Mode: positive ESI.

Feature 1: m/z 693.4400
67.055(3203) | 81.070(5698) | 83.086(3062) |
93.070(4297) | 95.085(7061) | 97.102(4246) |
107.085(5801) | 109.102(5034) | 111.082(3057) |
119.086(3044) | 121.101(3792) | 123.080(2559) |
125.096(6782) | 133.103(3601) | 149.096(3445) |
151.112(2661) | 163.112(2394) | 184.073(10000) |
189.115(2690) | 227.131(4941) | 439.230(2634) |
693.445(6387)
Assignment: Fragments with one fitting formula: 119.086 C9H11+, 111.082 C7H11O+, 109.102 C8H13+, 107.085 C8H11+, 97.102 C7H13+, 95.085 C7H11+, 93.070 C7H9+, 83.086 C6H11+, 81.070 C6H9+, 67.055 C5H7+. RT 332 s.

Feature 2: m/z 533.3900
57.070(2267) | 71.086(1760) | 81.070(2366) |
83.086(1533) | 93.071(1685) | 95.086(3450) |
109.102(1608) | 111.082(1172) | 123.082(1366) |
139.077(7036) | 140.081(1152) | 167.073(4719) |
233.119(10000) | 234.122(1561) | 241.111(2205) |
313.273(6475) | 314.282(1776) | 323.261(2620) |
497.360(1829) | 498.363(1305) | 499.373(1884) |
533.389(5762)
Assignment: Fragments with one fitting formula: 111.082 C7H11O+, 109.102 C8H13+, 95.086 C7H11+, 93.071 C7H9+, 83.086 C6H11+, 81.070 C6H9+, 71.086 C5H11+, 57.070 C4H9+. RT 335 s.

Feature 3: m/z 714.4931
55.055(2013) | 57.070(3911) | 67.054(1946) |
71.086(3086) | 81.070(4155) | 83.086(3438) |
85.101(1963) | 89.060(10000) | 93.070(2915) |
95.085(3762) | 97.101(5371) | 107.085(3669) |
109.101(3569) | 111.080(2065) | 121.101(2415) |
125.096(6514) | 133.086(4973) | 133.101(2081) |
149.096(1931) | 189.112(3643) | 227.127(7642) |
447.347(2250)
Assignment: Fragments with one fitting formula: 133.101 C10H13+, 109.101 C8H13+, 107.085 C8H11+, 97.101 C7H13+, 95.085 C7H11+, 93.070 C7H9+, 89.060 C4H9O2+, 85.101 C6H13+, 83.086 C6H11+, 81.070 C6H9+, 71.086 C5H11+, 67.054 C5H7+, 57.070 C4H9+, 55.055 C4H7+. RT 336 s.

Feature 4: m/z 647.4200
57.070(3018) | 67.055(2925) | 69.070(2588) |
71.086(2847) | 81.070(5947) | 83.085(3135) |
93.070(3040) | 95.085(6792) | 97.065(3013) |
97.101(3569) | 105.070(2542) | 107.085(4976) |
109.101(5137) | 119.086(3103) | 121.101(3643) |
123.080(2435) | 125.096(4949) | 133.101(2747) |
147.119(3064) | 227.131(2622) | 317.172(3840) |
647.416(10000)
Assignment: Formula candidates: C30H63O14+ 0.26. Fragments with one fitting formula: 133.101 C10H13+, 119.086 C9H11+, 109.101 C8H13+, 107.085 C8H11+, 105.070 C8H9+, 97.101 C7H13+, 95.085 C7H11+, 93.070 C7H9+, 83.085 C6H11+, 81.070 C6H9+, 71.086 C5H11+, 69.070 C5H9+, 67.055 C5H7+, 57.070 C4H9+. RT 332 s.

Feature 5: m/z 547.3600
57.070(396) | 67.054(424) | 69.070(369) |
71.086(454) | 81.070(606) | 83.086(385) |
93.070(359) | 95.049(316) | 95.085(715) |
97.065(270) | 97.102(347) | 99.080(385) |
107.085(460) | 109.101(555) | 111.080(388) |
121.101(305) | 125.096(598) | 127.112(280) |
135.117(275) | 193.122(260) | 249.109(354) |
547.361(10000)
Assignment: C30H52NaO7+; most likely C30H52O7 as [M+Na]+. No structure assigned. This scan alone may not settle the call. RT 331 s.
Peak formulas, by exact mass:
- 57.070: C4H9+
- 67.054: C5H7+
- 69.070: C5H9+
- 71.086: C5H11+
- 81.070: C6H9+
- 83.086: C6H11+
- 93.070: C7H9+
- 95.049: C6H7O+
- 95.085: C7H11+
- 97.065: C6H9O+
- 97.102: C7H13+
- 99.080: C6H11O+
- 107.085: C8H11+
- 109.101: C8H13+
- 111.080: C7H11O+
- 127.112: C8H15O+
- 135.117: C10H15+
- 193.122: C12H17O2+
- 249.109: C12H18NaO4+
- 547.361: C30H52NaO7+ (precursor)

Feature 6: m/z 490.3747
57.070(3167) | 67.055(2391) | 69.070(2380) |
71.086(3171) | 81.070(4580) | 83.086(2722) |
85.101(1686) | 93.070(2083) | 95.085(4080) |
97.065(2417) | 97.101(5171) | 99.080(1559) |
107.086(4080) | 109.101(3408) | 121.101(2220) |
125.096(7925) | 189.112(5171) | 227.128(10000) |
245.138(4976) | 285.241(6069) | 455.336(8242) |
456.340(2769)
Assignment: Ion formula probably C26H52NO7+. RT 334 s.
Peak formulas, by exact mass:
- 57.070: C4H9+
- 67.055: C5H7+
- 69.070: C5H9+
- 71.086: C5H11+
- 81.070: C6H9+
- 83.086: C6H11+
- 85.101: C6H13+
- 93.070: C7H9+
- 95.085: C7H11+
- 97.065: C6H9O+
- 97.101: C7H13+
- 99.080: C6H11O+
- 107.086: C8H11+
- 109.101: C8H13+
- 189.112: C9H17O4+
- 227.128: C12H19O4+
- 245.138: C12H21O5+
- 285.241: C17H33O3+
- 455.336: C26H47O6+ (loss of H2O + NH3)

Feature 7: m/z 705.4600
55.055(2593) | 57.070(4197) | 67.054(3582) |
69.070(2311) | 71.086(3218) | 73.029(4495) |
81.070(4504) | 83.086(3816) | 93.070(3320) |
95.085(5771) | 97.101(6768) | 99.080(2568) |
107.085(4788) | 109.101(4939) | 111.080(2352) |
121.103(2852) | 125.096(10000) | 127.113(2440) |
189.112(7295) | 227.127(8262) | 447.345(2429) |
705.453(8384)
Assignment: Ion formula probably C38H66NaO10+. RT 332 s.
Peak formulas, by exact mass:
- 55.055: C4H7+
- 57.070: C4H9+
- 67.054: C5H7+
- 69.070: C5H9+
- 71.086: C5H11+
- 73.029: C3H5O2+
- 81.070: C6H9+
- 83.086: C6H11+
- 93.070: C7H9+
- 95.085: C7H11+
- 97.101: C7H13+
- 99.080: C6H11O+
- 107.085: C8H11+
- 109.101: C8H13+
- 111.080: C7H11O+
- 189.112: C9H17O4+
- 227.127: C12H19O4+
- 705.453: C38H66NaO10+ (precursor)

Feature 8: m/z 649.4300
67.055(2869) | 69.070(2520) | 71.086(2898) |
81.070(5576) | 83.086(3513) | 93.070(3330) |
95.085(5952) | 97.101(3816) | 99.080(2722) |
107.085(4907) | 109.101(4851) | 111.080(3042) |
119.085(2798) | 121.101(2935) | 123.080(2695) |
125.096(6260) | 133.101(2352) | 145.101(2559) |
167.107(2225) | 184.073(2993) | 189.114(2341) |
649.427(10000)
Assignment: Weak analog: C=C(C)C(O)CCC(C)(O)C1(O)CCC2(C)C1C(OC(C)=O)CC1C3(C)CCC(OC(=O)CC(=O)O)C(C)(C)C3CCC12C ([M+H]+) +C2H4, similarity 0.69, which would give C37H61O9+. Formula candidates: C37H61O9+ 0.18. Fragments with one fitting formula: 145.101 C11H13+, 133.101 C10H13+, 119.085 C9H11+, 109.101 C8H13+, 107.085 C8H11+, 97.101 C7H13+, 95.085 C7H11+, 93.070 C7H9+, 83.086 C6H11+, 81.070 C6H9+, 71.086 C5H11+, 69.070 C5H9+, 67.055 C5H7+. RT 330 s.

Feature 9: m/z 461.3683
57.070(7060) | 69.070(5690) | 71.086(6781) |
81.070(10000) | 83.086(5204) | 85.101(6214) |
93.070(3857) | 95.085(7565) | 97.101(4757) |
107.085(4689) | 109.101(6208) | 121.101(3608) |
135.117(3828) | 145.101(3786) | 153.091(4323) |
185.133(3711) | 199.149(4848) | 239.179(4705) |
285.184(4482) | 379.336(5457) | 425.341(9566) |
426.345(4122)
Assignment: Fragments with one fitting formula: 145.101 C11H13+, 135.117 C10H15+, 109.101 C8H13+, 107.085 C8H11+, 97.101 C7H13+, 95.085 C7H11+, 93.070 C7H9+, 85.101 C6H13+, 83.086 C6H11+, 81.070 C6H9+, 71.086 C5H11+, 69.070 C5H9+, 57.070 C4H9+. RT 335 s.

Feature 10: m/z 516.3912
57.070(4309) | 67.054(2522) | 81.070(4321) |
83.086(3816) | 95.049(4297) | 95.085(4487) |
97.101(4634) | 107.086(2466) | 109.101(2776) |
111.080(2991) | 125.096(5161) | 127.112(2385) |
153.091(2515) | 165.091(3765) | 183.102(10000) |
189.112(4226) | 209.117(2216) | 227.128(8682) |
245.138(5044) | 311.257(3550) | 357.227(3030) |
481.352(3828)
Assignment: Ion formula probably C28H54NO7+. RT 335 s.
Peak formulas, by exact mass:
- 57.070: C4H9+
- 67.054: C5H7+
- 81.070: C6H9+
- 83.086: C6H11+
- 95.049: C6H7O+
- 95.085: C7H11+
- 97.101: C7H13+
- 107.086: C8H11+
- 109.101: C8H13+
- 111.080: C7H11O+
- 127.112: C8H15O+
- 153.091: C9H13O2+
- 165.091: C10H13O2+
- 183.102: C10H15O3+
- 189.112: C9H17O4+
- 209.117: C12H17O3+
- 227.128: C12H19O4+
- 245.138: C12H21O5+
- 311.257: C19H35O3+
- 357.227: C19H33O6+ (loss of C9H21NO)
- 481.352: C28H49O6+ (loss of H2O + NH3)

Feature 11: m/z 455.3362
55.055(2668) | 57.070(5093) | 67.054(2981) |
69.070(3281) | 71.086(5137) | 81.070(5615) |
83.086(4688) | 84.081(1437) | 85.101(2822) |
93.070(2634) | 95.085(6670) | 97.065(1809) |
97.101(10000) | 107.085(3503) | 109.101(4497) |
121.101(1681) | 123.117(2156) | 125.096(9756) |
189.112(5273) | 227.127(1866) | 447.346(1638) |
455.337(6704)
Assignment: Fragments with one fitting formula: 123.117 C9H15+, 109.101 C8H13+, 107.085 C8H11+, 97.101 C7H13+, 95.085 C7H11+, 93.070 C7H9+, 85.101 C6H13+, 84.081 C5H10N+, 83.086 C6H11+, 81.070 C6H9+, 71.086 C5H11+, 69.070 C5H9+, 67.054 C5H7+, 57.070 C4H9+, 55.055 C4H7+. RT 333 s.

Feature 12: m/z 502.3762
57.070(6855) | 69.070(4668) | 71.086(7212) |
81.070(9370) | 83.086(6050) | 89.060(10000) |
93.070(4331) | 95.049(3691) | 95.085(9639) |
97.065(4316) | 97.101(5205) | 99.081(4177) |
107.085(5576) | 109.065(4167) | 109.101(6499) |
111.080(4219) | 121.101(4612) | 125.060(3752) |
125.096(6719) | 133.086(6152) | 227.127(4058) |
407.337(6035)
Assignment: Ion formula probably C27H52NO7+. This scan alone may not settle the call. RT 334 s.
Peak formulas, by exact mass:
- 57.070: C4H9+
- 69.070: C5H9+
- 71.086: C5H11+
- 81.070: C6H9+
- 83.086: C6H11+
- 93.070: C7H9+
- 95.049: C6H7O+
- 95.085: C7H11+
- 97.065: C6H9O+
- 97.101: C7H13+
- 99.081: C6H11O+
- 107.085: C8H11+
- 109.065: C7H9O+
- 109.101: C8H13+
- 111.080: C7H11O+
- 125.060: C7H9O2+
- 227.127: C12H19O4+
- 407.337: C22H47O6+ (loss of C5H5NO)

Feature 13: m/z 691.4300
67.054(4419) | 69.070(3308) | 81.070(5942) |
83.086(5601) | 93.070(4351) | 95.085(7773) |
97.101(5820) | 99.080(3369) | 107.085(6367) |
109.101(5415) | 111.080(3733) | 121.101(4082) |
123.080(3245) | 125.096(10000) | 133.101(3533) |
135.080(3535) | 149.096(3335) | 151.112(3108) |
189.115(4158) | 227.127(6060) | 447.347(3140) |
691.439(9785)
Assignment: Fragments with one fitting formula: 133.101 C10H13+, 109.101 C8H13+, 107.085 C8H11+, 97.101 C7H13+, 95.085 C7H11+, 93.070 C7H9+, 83.086 C6H11+, 81.070 C6H9+, 69.070 C5H9+, 67.054 C5H7+. RT 333 s.

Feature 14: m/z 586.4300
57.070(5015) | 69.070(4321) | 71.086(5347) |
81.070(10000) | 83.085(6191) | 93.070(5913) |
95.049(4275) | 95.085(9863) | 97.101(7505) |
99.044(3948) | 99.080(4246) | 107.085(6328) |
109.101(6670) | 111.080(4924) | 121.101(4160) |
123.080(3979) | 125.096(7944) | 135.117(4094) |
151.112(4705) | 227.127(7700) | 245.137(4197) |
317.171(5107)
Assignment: Formula candidates: C32H60NO8+ 0.34. Fragments with one fitting formula: 135.117 C10H15+, 109.101 C8H13+, 107.085 C8H11+, 97.101 C7H13+, 95.085 C7H11+, 93.070 C7H9+, 83.085 C6H11+, 81.070 C6H9+, 71.086 C5H11+, 69.070 C5H9+, 57.070 C4H9+. RT 334 s.

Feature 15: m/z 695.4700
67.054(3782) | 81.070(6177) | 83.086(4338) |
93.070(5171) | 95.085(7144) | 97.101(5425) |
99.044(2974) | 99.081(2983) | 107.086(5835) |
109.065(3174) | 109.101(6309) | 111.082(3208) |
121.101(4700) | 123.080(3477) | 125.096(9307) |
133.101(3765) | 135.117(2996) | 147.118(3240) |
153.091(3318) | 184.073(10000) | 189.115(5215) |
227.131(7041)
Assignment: Fragments with one fitting formula: 135.117 C10H15+, 133.101 C10H13+, 111.082 C7H11O+, 109.101 C8H13+, 107.086 C8H11+, 97.101 C7H13+, 95.085 C7H11+, 93.070 C7H9+, 83.086 C6H11+, 81.070 C6H9+, 67.054 C5H7+. RT 331 s.

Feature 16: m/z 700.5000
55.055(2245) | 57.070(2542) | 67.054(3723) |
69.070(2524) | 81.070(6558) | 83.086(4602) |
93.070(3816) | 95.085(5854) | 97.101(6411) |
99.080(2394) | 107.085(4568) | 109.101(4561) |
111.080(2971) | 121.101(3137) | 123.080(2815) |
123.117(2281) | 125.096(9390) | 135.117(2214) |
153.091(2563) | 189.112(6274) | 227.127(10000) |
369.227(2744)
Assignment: Ion formula probably C38H70NO10+. RT 333 s.
Peak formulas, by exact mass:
- 55.055: C4H7+
- 57.070: C4H9+
- 67.054: C5H7+
- 69.070: C5H9+
- 81.070: C6H9+
- 83.086: C6H11+
- 93.070: C7H9+
- 95.085: C7H11+
- 97.101: C7H13+
- 99.080: C6H11O+
- 107.085: C8H11+
- 109.101: C8H13+
- 111.080: C7H11O+
- 123.117: C9H15+
- 135.117: C10H15+
- 153.091: C9H13O2+
- 189.112: C9H17O4+
- 227.127: C12H19O4+
- 369.227: C20H33O6+

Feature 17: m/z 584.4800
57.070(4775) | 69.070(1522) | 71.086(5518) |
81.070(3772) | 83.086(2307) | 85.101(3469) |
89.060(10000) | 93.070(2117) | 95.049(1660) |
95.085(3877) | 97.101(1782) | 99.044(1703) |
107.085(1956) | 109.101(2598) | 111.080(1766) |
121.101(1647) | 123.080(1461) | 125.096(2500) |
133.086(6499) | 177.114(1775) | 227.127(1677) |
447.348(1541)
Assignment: Fragments with one fitting formula: 109.101 C8H13+, 107.085 C8H11+, 97.101 C7H13+, 95.085 C7H11+, 93.070 C7H9+, 89.060 C4H9O2+, 85.101 C6H13+, 83.086 C6H11+, 81.070 C6H9+, 71.086 C5H11+, 69.070 C5H9+, 57.070 C4H9+. RT 330 s.

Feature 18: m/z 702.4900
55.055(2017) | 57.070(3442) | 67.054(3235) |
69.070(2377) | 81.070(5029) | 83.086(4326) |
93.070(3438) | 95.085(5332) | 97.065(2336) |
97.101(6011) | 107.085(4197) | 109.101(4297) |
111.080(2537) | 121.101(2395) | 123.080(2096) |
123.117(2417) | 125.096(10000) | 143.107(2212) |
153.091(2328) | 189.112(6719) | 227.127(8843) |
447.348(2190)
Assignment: Formula candidates: C41H68NO8+ 0.10. Fragments with one fitting formula: 123.117 C9H15+, 109.101 C8H13+, 107.085 C8H11+, 97.101 C7H13+, 95.085 C7H11+, 93.070 C7H9+, 83.086 C6H11+, 81.070 C6H9+, 69.070 C5H9+, 67.054 C5H7+, 57.070 C4H9+, 55.055 C4H7+. RT 333 s.

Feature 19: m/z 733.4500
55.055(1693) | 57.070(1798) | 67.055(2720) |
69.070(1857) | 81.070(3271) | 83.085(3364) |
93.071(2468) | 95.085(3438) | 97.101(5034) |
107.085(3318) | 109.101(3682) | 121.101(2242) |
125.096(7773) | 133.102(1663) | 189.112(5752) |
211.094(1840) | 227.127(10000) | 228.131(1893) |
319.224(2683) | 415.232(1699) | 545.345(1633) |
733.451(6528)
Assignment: Ion formula probably C39H66NaO11+. RT 331 s.
Peak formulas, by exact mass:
- 55.055: C4H7+
- 57.070: C4H9+
- 67.055: C5H7+
- 69.070: C5H9+
- 81.070: C6H9+
- 83.085: C6H11+
- 93.071: C7H9+
- 95.085: C7H11+
- 97.101: C7H13+
- 107.085: C8H11+
- 109.101: C8H13+
- 133.102: C10H13+
- 189.112: C9H17O4+
- 211.094: C9H16NaO4+
- 227.127: C12H19O4+
- 319.224: C18H32NaO3+
- 733.451: C39H66NaO11+ (precursor)

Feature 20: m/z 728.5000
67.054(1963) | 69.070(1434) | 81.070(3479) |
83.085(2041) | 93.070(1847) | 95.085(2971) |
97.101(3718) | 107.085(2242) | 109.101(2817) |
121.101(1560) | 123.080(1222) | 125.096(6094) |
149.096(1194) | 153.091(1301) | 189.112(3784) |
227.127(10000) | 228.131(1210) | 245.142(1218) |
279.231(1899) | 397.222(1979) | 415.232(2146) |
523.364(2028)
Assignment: Ion formula probably C39H70NO11+. RT 330 s.
Peak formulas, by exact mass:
- 67.054: C5H7+
- 69.070: C5H9+
- 81.070: C6H9+
- 83.085: C6H11+
- 93.070: C7H9+
- 95.085: C7H11+
- 97.101: C7H13+
- 107.085: C8H11+
- 109.101: C8H13+
- 153.091: C9H13O2+
- 189.112: C9H17O4+
- 227.127: C12H19O4+
- 279.231: C18H31O2+
- 397.222: C21H33O7+
- 415.232: C21H35O8+
- 523.364: C30H51O7+

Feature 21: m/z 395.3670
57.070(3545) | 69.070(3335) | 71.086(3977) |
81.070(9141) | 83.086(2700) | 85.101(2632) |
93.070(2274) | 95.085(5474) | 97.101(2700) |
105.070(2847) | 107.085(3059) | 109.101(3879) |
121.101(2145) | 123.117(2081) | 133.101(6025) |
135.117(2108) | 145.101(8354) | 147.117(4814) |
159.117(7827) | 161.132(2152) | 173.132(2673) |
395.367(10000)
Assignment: C29H47+; most likely C29H50O2 as [M+H-2H2O]+. No structure assigned. RT 336 s.
Peak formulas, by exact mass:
- 57.070: C4H9+
- 69.070: C5H9+
- 71.086: C5H11+
- 81.070: C6H9+
- 83.086: C6H11+
- 85.101: C6H13+
- 93.070: C7H9+
- 95.085: C7H11+
- 97.101: C7H13+
- 105.070: C8H9+
- 107.085: C8H11+
- 109.101: C8H13+
- 123.117: C9H15+
- 133.101: C10H13+
- 135.117: C10H15+
- 145.101: C11H13+
- 147.117: C11H15+
- 159.117: C12H15+
- 161.132: C12H17+
- 173.132: C13H17+
- 395.367: C29H47+ (precursor)

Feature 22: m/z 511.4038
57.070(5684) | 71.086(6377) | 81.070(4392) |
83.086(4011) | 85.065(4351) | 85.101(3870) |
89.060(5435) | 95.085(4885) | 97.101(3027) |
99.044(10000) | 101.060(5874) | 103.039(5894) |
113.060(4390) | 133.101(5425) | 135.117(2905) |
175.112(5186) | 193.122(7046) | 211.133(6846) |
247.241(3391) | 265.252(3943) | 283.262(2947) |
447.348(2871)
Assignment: Fragments with one fitting formula: 135.117 C10H15+, 133.101 C10H13+, 103.039 C4H7O3+, 97.101 C7H13+, 95.085 C7H11+, 89.060 C4H9O2+, 85.101 C6H13+, 83.086 C6H11+, 81.070 C6H9+, 71.086 C5H11+, 57.070 C4H9+. RT 335 s.

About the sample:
Species: Homo sapiens
Instrument: Q Exactive
Preparation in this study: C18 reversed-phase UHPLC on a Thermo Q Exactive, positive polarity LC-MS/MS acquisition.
Method: C18 RP-UHPLC, positive mode, Q Exactive
Material: feces
Title: ONR HumanStudy
Keywords: Sleep
